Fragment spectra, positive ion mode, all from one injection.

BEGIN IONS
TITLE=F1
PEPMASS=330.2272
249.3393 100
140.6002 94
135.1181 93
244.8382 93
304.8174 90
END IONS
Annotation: The ion is C17H32NO5+. A better scan would help confirm this. Much of the strong signal is not assigned to this ion. The spectrum may be mixed. Retention time: 26.8 min. Energy setting: 30.

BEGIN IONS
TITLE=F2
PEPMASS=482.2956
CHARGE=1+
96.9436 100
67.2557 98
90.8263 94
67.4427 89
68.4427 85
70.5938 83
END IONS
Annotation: Best ion formula, uncertain: C22H44NO10+. Another ion of the same compound would help confirm this. Much of the strong signal is not assigned to this ion. Retention time: 26.8 min. Energy setting: 30.

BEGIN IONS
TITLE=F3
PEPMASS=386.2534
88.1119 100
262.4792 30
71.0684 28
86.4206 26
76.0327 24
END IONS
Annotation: Best ion formula, uncertain: C20H36NO6+. Much of the strong signal is not assigned to this ion. The spectrum may be mixed. Retention time: 26.8 min. Energy setting: 30.

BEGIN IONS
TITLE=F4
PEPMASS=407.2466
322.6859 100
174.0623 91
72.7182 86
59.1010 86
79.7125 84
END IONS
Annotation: Best ion formula, uncertain: C19H36NO8+. The selected precursor is its M+1 isotope peak. Retention time: 26.8 min. Energy setting: 30.

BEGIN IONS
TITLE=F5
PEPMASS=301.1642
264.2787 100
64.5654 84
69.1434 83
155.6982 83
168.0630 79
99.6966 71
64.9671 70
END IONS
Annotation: Best ion formula, uncertain: C15H25O6+. Another ion of the same compound would help confirm this. Much of the strong signal is not assigned to this ion. Retention time: 26.8 min. Energy setting: 30.

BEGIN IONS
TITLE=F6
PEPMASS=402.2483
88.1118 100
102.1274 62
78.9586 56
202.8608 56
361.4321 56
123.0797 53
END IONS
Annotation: Best ion formula, uncertain: C20H36NO7+. Another ion of the same compound would help confirm this. (p = 0.85). Retention time: 26.8 min. Energy setting: 30.
Peak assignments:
- 123.0797 C8H11O+
- 102.1274 C6H16N+
- 88.1118 C5H14N+

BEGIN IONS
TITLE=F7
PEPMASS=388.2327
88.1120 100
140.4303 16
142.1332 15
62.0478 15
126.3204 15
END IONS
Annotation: Best ion formula, uncertain: C19H34NO7+. Another ion of the same compound would help confirm this. (p = 0.72) The spectrum may be mixed. Retention time: 26.8 min. Energy setting: 30.
Peak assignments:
- 88.1120 C5H14N+

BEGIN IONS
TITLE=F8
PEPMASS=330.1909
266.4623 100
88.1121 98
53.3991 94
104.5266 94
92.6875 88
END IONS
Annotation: Best ion formula, uncertain: C16H28NO6+. A better scan would help confirm this. Much of the strong signal is not assigned to this ion. The spectrum may be mixed. Retention time: 26.8 min. Energy setting: 30.

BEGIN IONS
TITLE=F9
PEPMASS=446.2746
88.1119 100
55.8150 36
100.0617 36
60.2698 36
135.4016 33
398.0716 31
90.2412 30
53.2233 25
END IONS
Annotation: Best ion formula, uncertain: C22H40NO8+. Another ion of the same compound would help confirm this. Much of the strong signal is not assigned to this ion. Retention time: 26.8 min. Energy setting: 30.

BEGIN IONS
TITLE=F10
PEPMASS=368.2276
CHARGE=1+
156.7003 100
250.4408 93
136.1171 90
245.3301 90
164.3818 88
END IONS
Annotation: Best ion formula, uncertain: C16H34NO8+. Another ion of the same compound would help confirm this. Much of the strong signal is not assigned to this ion. Retention time: 26.8 min. Energy setting: 30.

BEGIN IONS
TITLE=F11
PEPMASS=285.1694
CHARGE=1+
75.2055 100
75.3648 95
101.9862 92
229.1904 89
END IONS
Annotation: Best ion formula, uncertain: C15H25O5+. Another ion of the same compound would help confirm this. Much of the strong signal is not assigned to this ion. Retention time: 26.8 min. Energy setting: 30.

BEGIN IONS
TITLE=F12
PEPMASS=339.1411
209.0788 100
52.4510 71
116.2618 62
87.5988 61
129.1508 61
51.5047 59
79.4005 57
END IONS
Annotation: Best ion formula, uncertain: C15H24NaO7+. A better scan would help confirm this. Much of the strong signal is not assigned to this ion. Retention time: 26.8 min. Energy setting: 30.

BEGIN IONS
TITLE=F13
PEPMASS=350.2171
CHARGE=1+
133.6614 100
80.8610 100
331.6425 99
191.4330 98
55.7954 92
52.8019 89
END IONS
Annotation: Best ion formula, uncertain: C16H32NO7+. A better scan would help confirm this. Much of the strong signal is not assigned to this ion. Retention time: 26.8 min. Energy setting: 30.

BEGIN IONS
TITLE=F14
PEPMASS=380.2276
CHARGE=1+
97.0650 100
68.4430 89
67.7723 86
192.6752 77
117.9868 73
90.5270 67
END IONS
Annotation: The ion is C17H34NO8+. A better scan would help confirm this. Much of the strong signal is not assigned to this ion. Retention time: 26.8 min. Energy setting: 30.

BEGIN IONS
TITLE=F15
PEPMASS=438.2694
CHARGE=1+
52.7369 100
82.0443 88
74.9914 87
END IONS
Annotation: Best ion formula, uncertain: C20H40NO9+. Another ion of the same compound would help confirm this. Much of the strong signal is not assigned to this ion. Retention time: 26.8 min. Energy setting: 30.

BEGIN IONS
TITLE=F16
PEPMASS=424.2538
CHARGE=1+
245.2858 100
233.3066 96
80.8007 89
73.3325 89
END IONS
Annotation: Best ion formula, uncertain: C19H38NO9+. Another ion of the same compound would help confirm this. Much of the strong signal is not assigned to this ion. Retention time: 26.8 min. Energy setting: 30.

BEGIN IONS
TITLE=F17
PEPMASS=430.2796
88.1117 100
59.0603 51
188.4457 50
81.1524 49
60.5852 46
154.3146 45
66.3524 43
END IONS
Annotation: Best ion formula, uncertain: C22H40NO7+. Another ion of the same compound would help confirm this. Much of the strong signal is not assigned to this ion. The spectrum may be mixed. Retention time: 26.8 min. Energy setting: 30.

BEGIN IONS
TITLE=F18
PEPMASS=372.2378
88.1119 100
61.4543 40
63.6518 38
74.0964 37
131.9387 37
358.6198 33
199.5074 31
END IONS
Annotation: Best ion formula, uncertain: C19H34NO6+. Another ion of the same compound would help confirm this. Much of the strong signal is not assigned to this ion. The spectrum may be mixed. Retention time: 26.8 min. Energy setting: 30.

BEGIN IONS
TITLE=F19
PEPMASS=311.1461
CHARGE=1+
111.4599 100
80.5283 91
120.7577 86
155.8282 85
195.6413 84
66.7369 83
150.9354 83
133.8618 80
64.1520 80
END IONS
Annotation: Best ion formula, uncertain: C14H24NaO6+. Another ion of the same compound would help confirm this. Much of the strong signal is not assigned to this ion. Retention time: 26.8 min. Energy setting: 30.

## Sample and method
Organism: Caenorhabditis elegans
MS platform: Thermo Orbitrap ID-X Tribrid
Study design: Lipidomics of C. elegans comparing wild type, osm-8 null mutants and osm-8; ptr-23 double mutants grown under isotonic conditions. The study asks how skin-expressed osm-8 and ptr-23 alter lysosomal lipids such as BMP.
Method: positive mode lipidomics, C18
Genotype: wild type
Time: day 1 adult
Medium: NGM plates with OP50, 51 mM NaCl
Material: whole worms (day 1 adults)
Study: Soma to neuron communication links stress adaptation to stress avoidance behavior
